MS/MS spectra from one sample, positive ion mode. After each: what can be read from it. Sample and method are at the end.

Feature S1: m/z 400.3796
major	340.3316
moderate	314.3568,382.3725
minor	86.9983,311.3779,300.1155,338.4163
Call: Ion formula probably C24H50NO3+. Observed at 14.6 min.

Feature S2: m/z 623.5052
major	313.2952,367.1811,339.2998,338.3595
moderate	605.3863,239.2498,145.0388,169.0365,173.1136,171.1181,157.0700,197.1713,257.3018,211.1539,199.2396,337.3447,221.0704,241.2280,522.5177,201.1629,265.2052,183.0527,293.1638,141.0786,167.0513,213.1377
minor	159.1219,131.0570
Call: Composition C41H67O4+; not identified further. This scan alone may not settle the call. Some main peaks are unassigned, so the spectrum may be mixed. Observed at 14.7 min.

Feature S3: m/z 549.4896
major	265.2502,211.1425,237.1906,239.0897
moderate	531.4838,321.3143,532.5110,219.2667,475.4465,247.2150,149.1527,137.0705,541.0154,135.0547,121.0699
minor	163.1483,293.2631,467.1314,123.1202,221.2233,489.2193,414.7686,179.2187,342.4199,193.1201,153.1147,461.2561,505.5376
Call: Composition C35H65O4+; not identified further. This scan alone may not settle the call. Some main peaks are unassigned, so the spectrum may be mixed. Observed at 14.7 min.

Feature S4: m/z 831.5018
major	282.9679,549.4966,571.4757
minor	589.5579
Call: Ion formula probably C41H77NaO13P+. This scan alone may not settle the call. Observed at 14.8 min.

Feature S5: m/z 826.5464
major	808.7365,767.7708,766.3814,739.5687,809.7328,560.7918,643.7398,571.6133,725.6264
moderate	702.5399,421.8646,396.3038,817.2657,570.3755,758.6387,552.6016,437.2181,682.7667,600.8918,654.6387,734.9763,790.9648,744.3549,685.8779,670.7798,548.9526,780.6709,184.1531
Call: Ion formula probably C41H81NO13P+. This ion alone may not settle the call. Some main peaks are unassigned, so the spectrum may be mixed. Observed at 14.8 min.

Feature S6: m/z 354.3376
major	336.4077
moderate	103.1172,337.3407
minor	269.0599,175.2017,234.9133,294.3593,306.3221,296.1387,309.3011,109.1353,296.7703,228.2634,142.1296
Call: Ion formula probably C22H44NO2+. This scan alone may not settle the call. Some main peaks are unassigned, so the spectrum may be mixed. Observed at 14.8 min.

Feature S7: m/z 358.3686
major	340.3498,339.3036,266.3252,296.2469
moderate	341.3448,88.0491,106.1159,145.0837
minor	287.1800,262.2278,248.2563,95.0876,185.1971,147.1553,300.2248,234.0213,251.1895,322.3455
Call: Ion formula probably C22H48NO2+. Some main peaks are unassigned, so the spectrum may be mixed. Observed at 14.8 min.

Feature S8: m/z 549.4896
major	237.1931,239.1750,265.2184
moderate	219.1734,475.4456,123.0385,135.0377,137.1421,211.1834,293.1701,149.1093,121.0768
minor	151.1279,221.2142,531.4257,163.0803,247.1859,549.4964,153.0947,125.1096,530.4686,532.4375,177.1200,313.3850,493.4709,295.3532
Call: Composition C35H65O4+; not identified further. This scan alone may not settle the call. Some main peaks are unassigned, so the spectrum may be mixed. Observed at 14.9 min.

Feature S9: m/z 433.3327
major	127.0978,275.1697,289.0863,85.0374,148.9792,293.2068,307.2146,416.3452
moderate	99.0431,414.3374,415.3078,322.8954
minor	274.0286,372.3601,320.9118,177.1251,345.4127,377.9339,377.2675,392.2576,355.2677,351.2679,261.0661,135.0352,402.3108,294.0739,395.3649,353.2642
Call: Ion formula probably C27H45O4+. This scan alone may not settle the call. Some main peaks are unassigned, so the spectrum may be mixed. Observed at 14.9 min.

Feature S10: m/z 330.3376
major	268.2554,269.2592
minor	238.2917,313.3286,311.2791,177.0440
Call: Composition C20H44NO2+; not identified further. Some main peaks are unassigned, so the spectrum may be mixed. Observed at 14.9 min.

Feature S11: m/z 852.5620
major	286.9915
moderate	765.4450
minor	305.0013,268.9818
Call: Ion formula probably C43H83NO13P+. This ion alone may not settle the call. Confidence 0.73. Observed at 14.9 min.
Annotated peaks: 286.9915: C9H5NO10+•

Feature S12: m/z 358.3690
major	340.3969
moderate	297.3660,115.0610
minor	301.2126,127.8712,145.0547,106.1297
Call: Ion formula probably C22H48NO2+. Observed at 15.0 min.

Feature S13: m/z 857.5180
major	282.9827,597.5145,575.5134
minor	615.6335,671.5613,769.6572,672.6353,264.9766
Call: Ion C43H79NaO13P+, likely [M+Na]+ of C43H79O13P; structure open. Likely class: Glycerophospholipids. This scan alone may not settle the call. Confidence 0.79. Observed at 15.0 min.
Annotated peaks: 671.5613: C41H76NaO5+; 282.9827: C5H9NaO10P+

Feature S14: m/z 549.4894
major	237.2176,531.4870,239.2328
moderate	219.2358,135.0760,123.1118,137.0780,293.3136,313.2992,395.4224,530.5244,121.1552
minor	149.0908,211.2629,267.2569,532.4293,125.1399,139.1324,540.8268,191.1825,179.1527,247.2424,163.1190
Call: Composition C35H65O4+; not identified further. This scan alone may not settle the call. Some main peaks are unassigned, so the spectrum may be mixed. Observed at 15.0 min.

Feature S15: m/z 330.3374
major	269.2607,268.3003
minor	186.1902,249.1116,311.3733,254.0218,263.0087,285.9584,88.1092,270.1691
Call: Composition C20H44NO2+; not identified further. This scan alone may not settle the call. Some main peaks are unassigned, so the spectrum may be mixed. Observed at 15.1 min.

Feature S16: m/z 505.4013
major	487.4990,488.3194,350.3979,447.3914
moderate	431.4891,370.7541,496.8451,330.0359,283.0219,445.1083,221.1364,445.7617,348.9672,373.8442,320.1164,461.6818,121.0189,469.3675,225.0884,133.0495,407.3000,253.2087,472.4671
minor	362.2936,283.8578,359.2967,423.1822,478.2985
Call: Ion formula probably C30H53N2O4+. This scan alone may not settle the call. Some main peaks are unassigned, so the spectrum may be mixed. Observed at 15.1 min.

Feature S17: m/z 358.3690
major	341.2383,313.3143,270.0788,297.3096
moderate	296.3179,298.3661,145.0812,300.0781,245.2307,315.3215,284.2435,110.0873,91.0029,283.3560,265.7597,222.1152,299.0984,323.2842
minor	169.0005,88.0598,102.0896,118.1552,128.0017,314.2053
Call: Ion formula probably C22H48NO2+. Observed at 15.1 min.

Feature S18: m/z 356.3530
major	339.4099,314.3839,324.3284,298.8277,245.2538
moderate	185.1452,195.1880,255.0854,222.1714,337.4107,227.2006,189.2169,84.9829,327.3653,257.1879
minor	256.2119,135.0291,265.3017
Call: Composition C22H46NO2+; not identified further. Some main peaks are unassigned, so the spectrum may be mixed. Observed at 15.2 min.

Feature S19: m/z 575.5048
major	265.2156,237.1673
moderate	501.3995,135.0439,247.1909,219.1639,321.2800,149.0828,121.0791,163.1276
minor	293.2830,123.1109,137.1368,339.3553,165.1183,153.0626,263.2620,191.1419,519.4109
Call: Ion formula probably C37H67O4+. Some main peaks are unassigned, so the spectrum may be mixed. Observed at 15.2 min.

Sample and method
Species: Homo sapiens
Acquired on: LTQ Orbitrap Velos
Material: cells
Strain: HEK293T
Time: 48 h
Treatment: GFP plasmid
Dataset: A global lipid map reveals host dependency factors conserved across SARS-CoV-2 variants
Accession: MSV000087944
